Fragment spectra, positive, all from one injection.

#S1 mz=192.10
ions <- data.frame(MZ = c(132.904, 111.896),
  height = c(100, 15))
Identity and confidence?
Likely inorganic or metal-containing ion. This scan alone may not settle the call. Estimated probability 0.78. Eluted at 9.7 min.

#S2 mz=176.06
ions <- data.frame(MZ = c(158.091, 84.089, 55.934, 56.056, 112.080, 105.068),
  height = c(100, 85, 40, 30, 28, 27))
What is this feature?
Likely inorganic or metal-containing ion. This scan alone may not settle the call. Estimated probability 0.78. Eluted at 9.7 min.

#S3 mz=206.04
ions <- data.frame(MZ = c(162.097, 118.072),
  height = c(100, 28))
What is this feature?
Likely inorganic or metal-containing ion. This scan alone may not settle the call. Estimated probability 0.78. Eluted at 9.7 min.

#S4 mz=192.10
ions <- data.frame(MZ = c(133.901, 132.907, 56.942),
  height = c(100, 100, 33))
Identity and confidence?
Likely inorganic or metal-containing ion. This scan alone may not settle the call. Estimated probability 0.78. Eluted at 9.7 min.

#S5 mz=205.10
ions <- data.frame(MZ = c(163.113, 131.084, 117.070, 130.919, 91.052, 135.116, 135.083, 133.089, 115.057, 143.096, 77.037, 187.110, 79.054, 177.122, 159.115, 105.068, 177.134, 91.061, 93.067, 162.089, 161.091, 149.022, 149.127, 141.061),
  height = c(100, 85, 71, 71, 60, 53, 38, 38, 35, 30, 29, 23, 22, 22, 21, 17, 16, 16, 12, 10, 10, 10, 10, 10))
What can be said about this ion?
Likely inorganic or metal-containing ion. This scan alone may not settle the call. Estimated probability 0.78. Eluted at 9.7 min.

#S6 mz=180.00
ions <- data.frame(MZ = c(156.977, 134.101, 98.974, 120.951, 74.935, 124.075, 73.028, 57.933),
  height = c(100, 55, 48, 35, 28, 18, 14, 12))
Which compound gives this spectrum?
Likely inorganic or metal-containing ion. This scan alone may not settle the call. Estimated probability 0.78. Eluted at 9.7 min.

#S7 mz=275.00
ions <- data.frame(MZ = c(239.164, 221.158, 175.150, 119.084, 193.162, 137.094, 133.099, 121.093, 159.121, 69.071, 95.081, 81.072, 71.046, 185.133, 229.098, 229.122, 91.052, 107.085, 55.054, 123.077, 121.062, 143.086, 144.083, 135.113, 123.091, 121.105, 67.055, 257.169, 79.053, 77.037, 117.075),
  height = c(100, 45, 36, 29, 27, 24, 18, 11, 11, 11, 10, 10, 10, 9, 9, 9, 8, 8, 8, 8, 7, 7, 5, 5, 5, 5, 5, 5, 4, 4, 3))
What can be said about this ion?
By mass alone: 55.054 C4H7+. No formula scored well. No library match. Eluted at 9.8 min.

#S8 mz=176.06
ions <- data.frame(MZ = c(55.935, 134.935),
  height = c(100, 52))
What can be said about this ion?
Likely inorganic or metal-containing ion. This scan alone may not settle the call. Estimated probability 0.78. Eluted at 9.8 min.

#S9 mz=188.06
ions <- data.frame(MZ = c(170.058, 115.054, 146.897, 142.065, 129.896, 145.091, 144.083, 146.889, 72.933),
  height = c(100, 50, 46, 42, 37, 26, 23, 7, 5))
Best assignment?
Likely inorganic or metal-containing ion. This scan alone may not settle the call. Estimated probability 0.78. Eluted at 9.8 min.

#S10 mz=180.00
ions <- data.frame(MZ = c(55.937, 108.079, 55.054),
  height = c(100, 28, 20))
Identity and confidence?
Likely inorganic or metal-containing ion. This scan alone may not settle the call. Estimated probability 0.78. Eluted at 9.8 min.

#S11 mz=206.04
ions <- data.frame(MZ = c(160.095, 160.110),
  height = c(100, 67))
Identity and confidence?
Likely inorganic or metal-containing ion. This scan alone may not settle the call. Estimated probability 0.78. Eluted at 9.9 min.

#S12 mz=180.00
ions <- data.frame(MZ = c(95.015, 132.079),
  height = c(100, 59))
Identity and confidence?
Likely inorganic or metal-containing ion. This scan alone may not settle the call. Estimated probability 0.78. Eluted at 9.9 min.

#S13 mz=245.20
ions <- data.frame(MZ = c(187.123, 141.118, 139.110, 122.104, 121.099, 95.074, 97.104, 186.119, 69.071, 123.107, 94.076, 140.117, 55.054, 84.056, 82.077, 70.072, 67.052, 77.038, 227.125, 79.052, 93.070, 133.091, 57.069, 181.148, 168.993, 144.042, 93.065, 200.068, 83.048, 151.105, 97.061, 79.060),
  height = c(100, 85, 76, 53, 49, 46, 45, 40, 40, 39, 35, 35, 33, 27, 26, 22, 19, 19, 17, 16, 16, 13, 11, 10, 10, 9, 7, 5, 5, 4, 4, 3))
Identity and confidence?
Likely inorganic or metal-containing ion. This scan alone may not settle the call. Estimated probability 0.78. Eluted at 9.9 min.

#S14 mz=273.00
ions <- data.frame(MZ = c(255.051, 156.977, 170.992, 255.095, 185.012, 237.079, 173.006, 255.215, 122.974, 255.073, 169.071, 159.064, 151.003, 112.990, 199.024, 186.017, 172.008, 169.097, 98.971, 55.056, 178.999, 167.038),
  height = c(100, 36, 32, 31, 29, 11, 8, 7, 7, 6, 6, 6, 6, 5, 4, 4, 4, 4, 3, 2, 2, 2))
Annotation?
Likely inorganic or metal-containing ion. This scan alone may not settle the call. Estimated probability 0.78. Eluted at 9.9 min.

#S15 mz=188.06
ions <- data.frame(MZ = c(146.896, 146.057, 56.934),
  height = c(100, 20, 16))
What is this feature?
Likely inorganic or metal-containing ion. This scan alone may not settle the call. Estimated probability 0.78. Eluted at 9.9 min.

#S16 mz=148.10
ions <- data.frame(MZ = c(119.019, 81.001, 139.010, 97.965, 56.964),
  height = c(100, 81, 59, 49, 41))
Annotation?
Likely inorganic or metal-containing ion. This scan alone may not settle the call. Estimated probability 0.78. Eluted at 9.9 min.

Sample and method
Organism or sample type: Mus musculus
Instrument: ABI Sciex 5600 TripleTOF
Material: serum
Treatment: none (chow diet)
Genotype: wild type
This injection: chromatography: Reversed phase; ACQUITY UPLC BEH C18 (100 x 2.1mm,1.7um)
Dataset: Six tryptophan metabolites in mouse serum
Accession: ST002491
